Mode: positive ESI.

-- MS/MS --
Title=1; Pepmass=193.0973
107.0484;148 (C7H7O+ (loss of C3H6N2O))
118.9201;68
118.9431;76
125.9293;80
126.9971;92
134.8916;100
134.9400;117
135.0435;999 (C8H7O2+ (loss of C2H6N2))
136.0433;62
143.0678;66
165.0218;78
178.9181;98
-> Tentative composition C10H13N2O2+. (p = 0.74). Eluted at 2.0 min.

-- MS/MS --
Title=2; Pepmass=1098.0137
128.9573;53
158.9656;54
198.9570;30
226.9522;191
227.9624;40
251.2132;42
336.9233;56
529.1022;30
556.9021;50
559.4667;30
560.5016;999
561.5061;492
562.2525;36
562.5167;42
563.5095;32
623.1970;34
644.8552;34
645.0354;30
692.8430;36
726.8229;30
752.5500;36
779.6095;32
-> Tentative composition C68H134N2NaO6+. Another ion of the same compound would help confirm this. Some main peaks are unassigned, so the spectrum may be mixed. Eluted at 6.4 min.

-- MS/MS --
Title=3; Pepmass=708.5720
184.0729;123 (C9H12O4+•)
185.0742;41
200.9541;101
252.2666;32
266.2840;28
280.2988;43 (C19H38N+)
281.2847;24
301.2235;27
322.3087;35
340.3263;54
341.3263;70
512.1929;28
548.5331;105 (C40H68+•)
565.5662;28
566.5498;999 (C36H72NO3+ (loss of C6H6O4))
567.5573;389
568.5672;44 (C36H74NO3+ (loss of C6H4O4))
569.5560;36
582.4769;26
705.4713;29
705.5151;25
708.5637;22
-> Tentative composition C42H78NO7+. (p = 0.54). Eluted at 6.5 min.

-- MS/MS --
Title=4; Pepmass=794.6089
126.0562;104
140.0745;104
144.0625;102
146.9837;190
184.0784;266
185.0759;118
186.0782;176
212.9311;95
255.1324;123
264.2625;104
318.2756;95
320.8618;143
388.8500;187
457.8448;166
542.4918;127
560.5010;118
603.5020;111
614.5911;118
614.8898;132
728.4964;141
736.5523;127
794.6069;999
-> Tentative composition C44H85NNaO9+. Another ion of the same compound would help confirm this. Eluted at 6.6 min.

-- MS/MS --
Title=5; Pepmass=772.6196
90.9773;57
158.9652;132
184.0727;254 (C5H15NO4P+)
200.9537;95
226.9519;493
252.2685;109 (C17H34N+)
253.2686;37
264.2682;999 (C18H34N+)
265.2745;138
282.2767;75
294.9364;44
328.3167;59
362.9294;56
430.9113;70
562.5614;61
564.5586;30
574.5564;183 (C38H72NO2+ (loss of C6H15O5P))
575.5555;76
577.5734;68 (C42H73+ (loss of C2H14NO7P))
592.5647;93 (C38H74NO3+ (loss of C6H13O4P))
593.5762;73
769.6234;31
-> A weak lead: PC O-36:2, C44H86NO7P, [M+H]+. This scan alone may not settle the call. (p = 0.61). Eluted at 7.0 min.

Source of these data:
Instrument: maXis
Method: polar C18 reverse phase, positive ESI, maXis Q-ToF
Time: 72 h anaerobic incubation
Extract: methanol
Strain: Prevotella disiens DNF00882
Run type: medium control
Medium: fecal culture medium with bile salts
Title: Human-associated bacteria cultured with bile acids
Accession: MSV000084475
